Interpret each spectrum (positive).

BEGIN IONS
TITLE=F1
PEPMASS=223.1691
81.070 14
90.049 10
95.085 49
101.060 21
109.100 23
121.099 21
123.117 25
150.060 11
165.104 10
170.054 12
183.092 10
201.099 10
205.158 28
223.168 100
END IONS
Ion formula C14H23O2+; adduct and structure open. RT = 2.1 min

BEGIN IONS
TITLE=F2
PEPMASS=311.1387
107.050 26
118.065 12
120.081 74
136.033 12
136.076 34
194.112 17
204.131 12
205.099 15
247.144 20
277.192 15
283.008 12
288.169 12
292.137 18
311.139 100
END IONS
Ion C18H19N2O3+, likely [M+H]+ of C18H18N2O3; structure open. RT = 2.5 min

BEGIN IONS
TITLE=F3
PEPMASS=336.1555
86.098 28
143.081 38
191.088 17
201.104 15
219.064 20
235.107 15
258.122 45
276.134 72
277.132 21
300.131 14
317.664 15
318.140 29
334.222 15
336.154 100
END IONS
Ion formula probably C16H22N3O5+. RT = 1.5 min

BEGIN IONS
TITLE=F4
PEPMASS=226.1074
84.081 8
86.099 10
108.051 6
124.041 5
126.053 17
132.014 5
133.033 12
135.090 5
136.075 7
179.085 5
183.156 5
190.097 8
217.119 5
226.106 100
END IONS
Ion formula C11H16NO4+; adduct and structure open. A better scan would help confirm this. RT = 1.2 min

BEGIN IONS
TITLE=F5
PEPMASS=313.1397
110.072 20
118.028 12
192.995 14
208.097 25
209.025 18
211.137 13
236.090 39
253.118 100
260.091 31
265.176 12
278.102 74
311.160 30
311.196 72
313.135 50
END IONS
Ion formula probably C14H21N2O6+. RT = 1.9 min

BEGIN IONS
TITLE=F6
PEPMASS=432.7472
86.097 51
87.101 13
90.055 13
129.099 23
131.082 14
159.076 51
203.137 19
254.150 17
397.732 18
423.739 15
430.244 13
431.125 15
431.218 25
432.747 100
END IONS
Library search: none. Formula: undetermined. Small ions: 159.076 C6H11N2O3+, 90.055 C3H8NO2+, 86.097 C5H12N+. Possible markers: 86.097 (leucine or isoleucine immonium). RT = 2.6 min

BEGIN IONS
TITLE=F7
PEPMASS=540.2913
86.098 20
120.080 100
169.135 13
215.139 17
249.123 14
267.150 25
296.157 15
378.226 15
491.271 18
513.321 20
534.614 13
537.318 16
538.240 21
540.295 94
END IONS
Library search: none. Formula: undetermined. Small ions: 120.080 C8H10N+. Possible markers: 120.080 (phenylalanine immonium). RT = 2.6 min

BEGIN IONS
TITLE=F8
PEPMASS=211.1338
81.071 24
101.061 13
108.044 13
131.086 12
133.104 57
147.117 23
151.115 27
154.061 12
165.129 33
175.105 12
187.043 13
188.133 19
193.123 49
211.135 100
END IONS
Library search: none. Formula: undetermined. Losses from the precursor: H2O to 193.123, CH2O2 to 165.129, CH2O2 + H2O to 147.117. Small ions: 147.117 C11H15+. RT = 2.0 min

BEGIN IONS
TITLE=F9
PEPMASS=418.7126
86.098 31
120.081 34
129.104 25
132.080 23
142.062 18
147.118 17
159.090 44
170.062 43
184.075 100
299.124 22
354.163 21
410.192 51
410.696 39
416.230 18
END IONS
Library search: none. Formula: undetermined. Small ions: 120.081 C8H10N+. Possible markers: 120.081 (phenylalanine immonium). RT = 1.8 min

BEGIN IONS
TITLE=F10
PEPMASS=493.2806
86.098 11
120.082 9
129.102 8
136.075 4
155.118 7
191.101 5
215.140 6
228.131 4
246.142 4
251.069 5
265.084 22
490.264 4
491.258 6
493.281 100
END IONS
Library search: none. Formula: undetermined. Small ions: 155.118 C8H15N2O+, 136.075 C8H10NO+, 129.102 C6H13N2O+. Possible markers: 136.075 (tyrosine immonium). RT = 2.1 min

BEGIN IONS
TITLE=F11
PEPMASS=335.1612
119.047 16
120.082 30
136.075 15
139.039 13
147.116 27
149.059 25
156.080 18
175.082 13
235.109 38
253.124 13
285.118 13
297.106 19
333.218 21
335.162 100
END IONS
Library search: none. Formula: undetermined. Small ions: 139.039 C7H7O3+. RT = 1.9 min

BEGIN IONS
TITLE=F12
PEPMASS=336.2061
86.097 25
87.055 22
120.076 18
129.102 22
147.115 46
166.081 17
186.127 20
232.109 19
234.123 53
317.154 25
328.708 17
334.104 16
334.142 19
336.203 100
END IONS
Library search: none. Formula: undetermined. Small ions: 129.102 C6H13N2O+, 87.055 C3H7N2O+, 86.097 C5H12N+. Possible markers: 86.097 (leucine or isoleucine immonium). RT = 1.6 min

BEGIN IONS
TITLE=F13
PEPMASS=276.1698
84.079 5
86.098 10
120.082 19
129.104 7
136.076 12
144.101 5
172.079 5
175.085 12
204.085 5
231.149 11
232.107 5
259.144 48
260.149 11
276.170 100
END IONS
Ion C15H22N3O2+, likely [M+H]+ of C15H21N3O2; structure open. A better scan would help confirm this. RT = 1.2 min.
Annotated peaks: 276.170 C15H22N3O2+ (precursor) | 259.144 C15H19N2O2+ loss of NH3 | 231.149 C14H19N2O+ loss of CH3NO | 136.076 C8H10NO+ | 120.082 C8H10N+

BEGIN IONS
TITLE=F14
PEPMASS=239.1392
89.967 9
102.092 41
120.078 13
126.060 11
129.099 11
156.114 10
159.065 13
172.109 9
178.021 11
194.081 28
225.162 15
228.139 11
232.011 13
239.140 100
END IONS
Ion formula probably C12H19N2O3+. RT = 1.0 min

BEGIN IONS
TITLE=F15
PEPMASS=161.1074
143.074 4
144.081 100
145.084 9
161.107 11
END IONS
Ion C10H13N2+, likely [M+H]+ of C10H12N2; structure open. A better scan would help confirm this. RT = 1.5 min.
Annotated peaks: 161.107 C10H13N2+ (precursor) | 144.081 C10H10N+ loss of NH3
Possible structures for C10H12N2 [M+H]+ (probability): Tryptamine, NCCc1c[nH]c2ccccc12 15% | (2-methyl-3H-indol-5-yl)methanamine, CC1=Nc2ccc(CN)cc2C1 4% | none of these 81%

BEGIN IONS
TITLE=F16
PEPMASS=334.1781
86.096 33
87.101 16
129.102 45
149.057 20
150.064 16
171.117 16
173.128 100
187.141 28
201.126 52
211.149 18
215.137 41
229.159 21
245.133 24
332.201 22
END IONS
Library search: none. Formula: undetermined. Small ions: 171.117 C13H15+, 129.102 C6H13N2O+, 86.096 C5H12N+. Possible markers: 86.096 (leucine or isoleucine immonium). RT = 1.8 min

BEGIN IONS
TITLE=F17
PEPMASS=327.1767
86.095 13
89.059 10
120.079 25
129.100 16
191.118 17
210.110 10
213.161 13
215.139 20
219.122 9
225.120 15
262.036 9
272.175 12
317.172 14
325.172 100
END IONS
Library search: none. Formula: undetermined. Small ions: 89.059 C4H9O2+. RT = 1.8 min

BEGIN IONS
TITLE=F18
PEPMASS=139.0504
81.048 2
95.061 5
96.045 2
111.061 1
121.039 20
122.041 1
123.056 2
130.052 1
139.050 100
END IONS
[M+H]+ of C6H6N2O2, probably Urocanic acid, O=C(O)C=Cc1cnc[nH]1. Class: Azoles. RT = 0.3 min.
Annotated peaks: 139.050 C6H7N2O2+ (precursor) | 121.039 C6H5N2O+ loss of H2O | 96.045 C5H6NO+ loss of HNCO | 95.061 C5H7N2+ loss of CO2
Possible structures for C6H6N2O2 [M+H]+ (probability): Urocanic acid, O=C(O)C=Cc1cnc[nH]1 90% | none of these 10%

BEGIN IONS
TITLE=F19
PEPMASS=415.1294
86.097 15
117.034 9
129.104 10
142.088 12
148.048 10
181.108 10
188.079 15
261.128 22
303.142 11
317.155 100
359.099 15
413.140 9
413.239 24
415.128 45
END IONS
Ion formula C14H28N2O8PS+; adduct and structure open. A better scan would help confirm this. RT = 2.0 min

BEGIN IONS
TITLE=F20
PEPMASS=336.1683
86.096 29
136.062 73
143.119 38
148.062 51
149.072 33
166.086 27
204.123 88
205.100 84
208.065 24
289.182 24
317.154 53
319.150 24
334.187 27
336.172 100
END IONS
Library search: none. Formula: undetermined. Small ions: 143.119 C7H15N2O+, 136.062 C5H6N5+. Possible markers: 136.062 (protonated adenine). RT = 2.4 min

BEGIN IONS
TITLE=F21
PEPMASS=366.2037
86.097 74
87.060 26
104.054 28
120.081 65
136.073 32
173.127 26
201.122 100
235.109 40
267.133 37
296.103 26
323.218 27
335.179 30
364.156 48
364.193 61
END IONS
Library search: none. Formula: undetermined. Small ions: 120.081 C8H10N+, 86.097 C5H12N+. Possible markers: 120.081 (phenylalanine immonium), 86.097 (leucine or isoleucine immonium). RT = 2.1 min

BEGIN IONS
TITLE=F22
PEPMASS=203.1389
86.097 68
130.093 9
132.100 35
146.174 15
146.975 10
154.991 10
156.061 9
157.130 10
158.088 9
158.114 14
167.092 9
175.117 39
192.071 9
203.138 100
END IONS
Ion C9H19N2O3+, likely [M+H]+ of C9H18N2O3; structure open. RT = 0.7 min

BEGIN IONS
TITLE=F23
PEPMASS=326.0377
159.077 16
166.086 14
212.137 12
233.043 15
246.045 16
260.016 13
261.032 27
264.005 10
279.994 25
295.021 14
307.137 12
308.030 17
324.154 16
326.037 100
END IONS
[M+H]+ of C11H11N5O3S2, probably Urothion, CSc1c(C(O)CO)sc2nc3nc(N)[nH]c(=O)c3nc12. RT = 1.5 min

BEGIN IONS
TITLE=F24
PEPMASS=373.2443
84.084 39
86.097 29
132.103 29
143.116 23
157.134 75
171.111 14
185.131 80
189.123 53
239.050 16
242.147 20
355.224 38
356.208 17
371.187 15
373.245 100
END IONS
Ion formula probably C17H33N4O5+. RT = 2.3 min

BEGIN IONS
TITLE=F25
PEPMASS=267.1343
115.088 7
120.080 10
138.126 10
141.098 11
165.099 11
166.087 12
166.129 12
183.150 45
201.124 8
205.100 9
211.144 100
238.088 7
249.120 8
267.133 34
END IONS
Ion formula probably C13H19N2O4+. Another ion of the same compound would help confirm this. RT = 1.3 min.
Annotated peaks: 267.133 C13H19N2O4+ (precursor) | 211.144 C11H19N2O2+ loss of C2O2 | 183.150 C10H19N2O+ loss of C3O3 | 166.087 C9H12NO2+

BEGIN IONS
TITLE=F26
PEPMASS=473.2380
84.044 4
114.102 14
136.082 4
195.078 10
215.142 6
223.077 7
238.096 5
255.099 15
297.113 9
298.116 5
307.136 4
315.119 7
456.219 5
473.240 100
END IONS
Ion formula probably C24H33N4O6+. The call may need more than this one scan. RT = 2.6 min.
Annotated peaks: 473.240 C24H33N4O6+ (precursor) | 307.136 C23H17N+• | 298.116 C13H18N2O6+• | 297.113 C18H17O4+ | 215.142 C13H17N3+• | 195.078 C12H9N3+• | 114.102 C5H12N3+ | 84.044 C4H6NO+
Possible structures for C24H32N4O6 [M+H]+ (probability): CC(C)C(NC(=O)C1CCCN1C(=O)C(Cc1ccccc1)NC(=O)C1CCC(=O)N1)C(=O)O (in silico) 11% | none of these 89%

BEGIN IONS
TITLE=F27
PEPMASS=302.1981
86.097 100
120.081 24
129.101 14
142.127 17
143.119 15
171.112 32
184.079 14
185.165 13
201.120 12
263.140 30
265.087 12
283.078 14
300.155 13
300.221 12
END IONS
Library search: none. Formula: undetermined. Small ions: 86.097 C5H12N+. Possible markers: 86.097 (leucine or isoleucine immonium). RT = 2.1 min

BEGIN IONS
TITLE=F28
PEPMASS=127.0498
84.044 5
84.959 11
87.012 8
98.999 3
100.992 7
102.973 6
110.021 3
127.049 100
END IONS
Ion formula probably C5H7N2O2+. May be an in-source fragment. RT = 1.1 min

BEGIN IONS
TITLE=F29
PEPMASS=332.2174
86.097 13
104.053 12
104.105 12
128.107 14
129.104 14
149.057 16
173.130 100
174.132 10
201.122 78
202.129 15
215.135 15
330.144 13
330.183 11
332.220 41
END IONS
Ion formula C15H30N3O5+; adduct and structure open. A better scan would help confirm this. RT = 1.8 min

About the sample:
Species: Mus musculus
MS platform: maXis
Study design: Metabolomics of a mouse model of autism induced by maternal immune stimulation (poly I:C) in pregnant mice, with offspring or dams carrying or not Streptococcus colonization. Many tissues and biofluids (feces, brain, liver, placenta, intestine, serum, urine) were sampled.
Treatment: poly I:C, no Streptococcus
Material: cecum
Title: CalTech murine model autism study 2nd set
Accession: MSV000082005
